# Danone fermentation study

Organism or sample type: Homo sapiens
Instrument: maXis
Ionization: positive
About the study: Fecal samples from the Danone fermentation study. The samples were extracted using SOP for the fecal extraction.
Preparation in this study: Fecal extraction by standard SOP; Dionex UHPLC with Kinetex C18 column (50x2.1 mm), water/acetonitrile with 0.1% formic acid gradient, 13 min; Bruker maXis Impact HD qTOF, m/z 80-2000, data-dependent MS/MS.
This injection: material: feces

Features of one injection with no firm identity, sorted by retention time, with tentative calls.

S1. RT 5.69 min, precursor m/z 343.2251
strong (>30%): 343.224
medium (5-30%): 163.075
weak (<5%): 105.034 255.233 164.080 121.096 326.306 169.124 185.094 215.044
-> Likely Grindelic acid, CC1=CCC2C(C)(C)CCCC2(C)C12CCC(C)(CC(=O)O)O2 (C20H32O3, [M+Na]+). A better scan would help confirm this. (p = 0.74).
Chance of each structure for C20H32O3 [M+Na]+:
- Grindelic acid, CC1=CCC2C(C)(C)CCCC2(C)C12CCC(C)(CC(=O)O)O2 (74%)
- something else (26%)
Peak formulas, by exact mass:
- 343.224 = C20H32NaO3+ (precursor)
- 163.075 = C10H11O2+ (loss of C10H21NaO)
- 105.034 = C7H5O+

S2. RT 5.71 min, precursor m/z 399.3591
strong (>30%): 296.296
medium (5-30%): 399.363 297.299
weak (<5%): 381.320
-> [M+H]+ of C23H46N2O3; probably pendecamaine, CCCCCCCCCCCCCCCC(=O)NCCC[N+](C)(C)CC(=O)[O-] or a near isomer. Class: Carboxylic acids and derivatives. (p = 0.78).
Chance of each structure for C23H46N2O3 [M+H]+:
- pendecamaine, CCCCCCCCCCCCCCCC(=O)NCCC[N+](C)(C)CC(=O)[O-] (78%)
- something else (22%)
Peak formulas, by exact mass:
- 399.363 = C23H47N2O3+ (precursor)
- 296.296 = C19H38NO+ (loss of C4H9NO2)

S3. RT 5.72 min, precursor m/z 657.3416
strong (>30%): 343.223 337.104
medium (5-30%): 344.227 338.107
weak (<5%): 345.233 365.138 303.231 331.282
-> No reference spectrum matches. Candidate ion formulas, none certain: C32H53N2O10S+ (84% of fragment height).

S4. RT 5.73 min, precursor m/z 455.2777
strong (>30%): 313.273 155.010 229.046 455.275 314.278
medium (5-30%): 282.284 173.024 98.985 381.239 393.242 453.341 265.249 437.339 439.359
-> Composition C21H44O8P+; not identified further.

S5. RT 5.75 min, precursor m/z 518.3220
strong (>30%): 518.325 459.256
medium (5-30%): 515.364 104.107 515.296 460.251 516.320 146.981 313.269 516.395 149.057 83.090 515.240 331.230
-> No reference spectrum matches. No formula scored well. Small ions: 104.107 C5H14NO+. Commonly read as 104.107 (choline), though other structures fit.

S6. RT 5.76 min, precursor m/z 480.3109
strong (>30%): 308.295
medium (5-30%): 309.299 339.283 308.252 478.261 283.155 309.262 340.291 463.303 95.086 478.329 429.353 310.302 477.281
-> Tentatively the lipid LPE 18:1 (C23H46NO7P, [M+H]+). A better scan would help confirm this. (p = 0.64).
Peak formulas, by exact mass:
- 308.295 = C20H38NO+ (loss of C3H9O6P)
- 95.086 = C7H11+

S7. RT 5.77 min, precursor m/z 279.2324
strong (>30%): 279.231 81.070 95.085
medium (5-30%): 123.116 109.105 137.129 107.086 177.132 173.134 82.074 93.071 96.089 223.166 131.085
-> Composition C18H31O2+; not identified further. A better scan would help confirm this. (p = 0.98).
Peak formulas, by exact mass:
- 279.231 = C18H31O2+ (precursor)
- 131.085 = C10H11+ (loss of C8H20O2)
- 123.116 = C9H15+ (loss of C9H16O2)
- 107.086 = C8H11+ (loss of C10H20O2)
- 95.085 = C7H11+ (loss of C11H20O2)
- 93.071 = C7H9+ (loss of C11H22O2)
- 81.070 = C6H9+ (loss of C12H22O2)

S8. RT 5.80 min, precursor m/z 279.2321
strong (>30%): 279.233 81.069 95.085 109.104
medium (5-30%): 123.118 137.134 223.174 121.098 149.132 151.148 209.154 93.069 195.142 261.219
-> Probably FA 18:3, C18H30O2, as [M+H]+. (p = 0.81).
Peak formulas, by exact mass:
- 279.233 = C18H31O2+ (precursor)
- 209.154 = C13H21O2+ (loss of C5H10)
- 151.148 = C11H19+ (loss of C7H12O2)
- 149.132 = C11H17+ (loss of C7H14O2)
- 123.118 = C9H15+ (loss of C9H16O2)
- 95.085 = C7H11+ (loss of C11H20O2)
- 93.069 = C7H9+ (loss of C11H22O2)
- 81.069 = C6H9+ (loss of C12H22O2)
